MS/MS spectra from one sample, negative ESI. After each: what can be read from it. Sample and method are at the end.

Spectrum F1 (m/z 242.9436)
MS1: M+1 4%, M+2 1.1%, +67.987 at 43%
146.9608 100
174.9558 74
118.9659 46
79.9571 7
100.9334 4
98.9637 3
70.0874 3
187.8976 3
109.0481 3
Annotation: Likely inorganic or metal-containing ion. This scan alone may not settle the call. tR 8.4 min. Energy setting: 35.

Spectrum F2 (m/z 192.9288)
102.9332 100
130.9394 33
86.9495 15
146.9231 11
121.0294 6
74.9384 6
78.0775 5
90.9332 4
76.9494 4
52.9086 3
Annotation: Likely inorganic or metal-containing ion. The spectrum may be mixed. tR 8.4 min. Energy setting: 35.

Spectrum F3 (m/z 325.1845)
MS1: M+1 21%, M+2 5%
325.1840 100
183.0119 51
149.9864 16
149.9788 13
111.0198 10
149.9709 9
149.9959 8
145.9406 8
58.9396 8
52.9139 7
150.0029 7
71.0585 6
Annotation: Best ion formula, uncertain: C18H29O3S-. This scan alone may not settle the call. tR 8.4 min. Energy setting: 35.

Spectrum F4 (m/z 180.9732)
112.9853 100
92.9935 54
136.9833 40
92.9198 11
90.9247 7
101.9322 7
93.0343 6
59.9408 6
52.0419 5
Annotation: Likely inorganic or metal-containing ion. The spectrum may be mixed. tR 8.4 min. Energy setting: 35.

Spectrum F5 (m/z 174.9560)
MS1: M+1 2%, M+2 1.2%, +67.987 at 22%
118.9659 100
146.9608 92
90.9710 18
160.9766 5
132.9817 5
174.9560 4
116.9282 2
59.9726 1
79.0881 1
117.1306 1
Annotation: Probably not a sample metabolite as such: calcium adduct ion, CaC3H3O6-. tR 8.4 min. Energy setting: 35.

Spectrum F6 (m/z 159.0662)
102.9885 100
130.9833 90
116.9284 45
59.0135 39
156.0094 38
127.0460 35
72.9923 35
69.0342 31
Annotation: Best ion formula, uncertain: C7H11O4-. This scan alone may not settle the call. Much of the strong signal is not assigned to this ion. The spectrum may be mixed. tR 8.4 min. Energy setting: 35.

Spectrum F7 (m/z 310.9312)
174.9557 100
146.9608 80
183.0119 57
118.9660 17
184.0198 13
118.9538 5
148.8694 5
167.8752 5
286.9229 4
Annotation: Likely inorganic or metal-containing ion. The spectrum may be mixed. tR 8.4 min. Energy setting: 35.

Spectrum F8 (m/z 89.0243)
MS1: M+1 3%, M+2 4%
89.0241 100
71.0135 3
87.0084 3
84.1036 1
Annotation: Ion formula C3H5O3-; adduct and structure open. tR 8.4 min. Energy setting: 35.

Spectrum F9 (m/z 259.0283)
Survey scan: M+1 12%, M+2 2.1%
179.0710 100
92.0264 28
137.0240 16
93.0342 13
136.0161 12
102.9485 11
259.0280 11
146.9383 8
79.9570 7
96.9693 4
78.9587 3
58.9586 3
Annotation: Likely propyl 4-hydroxybenzoate sulfate, CCCOC(=O)c1ccc(OS(=O)(=O)O)cc1 (C10H12O6S, [M-H]-). tR 8.4 min. Energy setting: 35.
Possible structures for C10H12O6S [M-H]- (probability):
propyl 4-hydroxybenzoate sulfate, CCCOC(=O)c1ccc(OS(=O)(=O)O)cc1, p=76%
none of these, p=24%
Peak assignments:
259.0280 precursor
179.0710 C10H11O3- (*Oc1ccc(C(=O)OCCC)cc1)
137.0240 C7H5O3-
136.0161 C7H4O3-•
93.0342 C6H5O-
92.0264 C6H4O-•

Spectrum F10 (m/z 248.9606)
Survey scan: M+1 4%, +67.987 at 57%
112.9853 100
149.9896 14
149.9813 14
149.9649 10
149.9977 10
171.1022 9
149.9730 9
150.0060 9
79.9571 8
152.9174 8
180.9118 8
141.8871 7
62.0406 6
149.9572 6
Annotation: Likely inorganic or metal-containing ion. tR 8.4 min. Energy setting: 35.

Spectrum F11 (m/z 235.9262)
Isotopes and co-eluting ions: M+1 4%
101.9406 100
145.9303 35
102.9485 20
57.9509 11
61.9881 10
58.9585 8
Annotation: Likely inorganic or metal-containing ion. tR 8.4 min. Energy setting: 35.

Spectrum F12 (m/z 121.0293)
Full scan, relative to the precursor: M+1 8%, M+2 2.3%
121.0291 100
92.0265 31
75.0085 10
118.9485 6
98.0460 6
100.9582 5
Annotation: Best ion formula, uncertain: C7H5O2-. tR 8.4 min. Energy setting: 35.
Possible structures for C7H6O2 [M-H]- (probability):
4-hydroxybenzaldehyde, O=Cc1ccc(O)cc1, p=34%
none of these, p=66%
Peak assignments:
121.0291 precursor
92.0265 C6H4O-•

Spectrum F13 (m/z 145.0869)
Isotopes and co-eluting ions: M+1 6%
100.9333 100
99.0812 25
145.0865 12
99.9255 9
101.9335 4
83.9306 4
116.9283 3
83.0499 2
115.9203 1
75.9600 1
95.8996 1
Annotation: Losses from the precursor: CH2O2 to 99.0812. tR 8.4 min. Energy setting: 35.

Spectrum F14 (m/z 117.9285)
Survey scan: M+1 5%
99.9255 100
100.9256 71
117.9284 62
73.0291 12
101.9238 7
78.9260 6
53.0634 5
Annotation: Likely inorganic or metal-containing ion. tR 8.4 min. Energy setting: 35.

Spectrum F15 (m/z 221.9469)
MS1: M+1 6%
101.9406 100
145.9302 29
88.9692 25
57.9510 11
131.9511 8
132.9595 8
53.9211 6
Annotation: Likely inorganic or metal-containing ion. tR 8.5 min. Energy setting: 35.

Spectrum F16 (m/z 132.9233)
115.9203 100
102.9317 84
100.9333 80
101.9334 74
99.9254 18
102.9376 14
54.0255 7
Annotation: Likely inorganic or metal-containing ion. tR 8.4 min. Energy setting: 35.

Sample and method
Organism or sample type: Homo sapiens
MS platform: Thermo Fusion Tribrid Orbitrap
Clinical group: non-IBD control
Treatment: none (non-IBD control)
Material: colon biopsy
Sample: sample source: Biopsy; factor: Control; chromatography: Reversed phase; ACQUITY UPLC CSH C18 (100 x 1 mm, 1.7 um)
Data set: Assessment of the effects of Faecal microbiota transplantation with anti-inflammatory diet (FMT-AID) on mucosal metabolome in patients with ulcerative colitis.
